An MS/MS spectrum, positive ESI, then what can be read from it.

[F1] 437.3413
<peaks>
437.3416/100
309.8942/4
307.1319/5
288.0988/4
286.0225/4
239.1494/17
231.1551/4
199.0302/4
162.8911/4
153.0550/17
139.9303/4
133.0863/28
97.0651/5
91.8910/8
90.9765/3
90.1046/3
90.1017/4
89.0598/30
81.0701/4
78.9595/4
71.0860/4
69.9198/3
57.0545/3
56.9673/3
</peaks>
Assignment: Tentatively 2-phytyl-1,4-naphthoquinone, CC(=CCC1=CC(=O)c2ccccc2C1=O)CCCC(C)CCCC(C)CCCC(C)C or a related isomer (C30H44O2, [M+H]+). Retention 7.4 min.

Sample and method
Source: Homo sapiens
Mass spectrometer: Q Exactive
Study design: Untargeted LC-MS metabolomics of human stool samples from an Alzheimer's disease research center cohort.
Material: stool
Title: U19 Stanford ADRC Samples
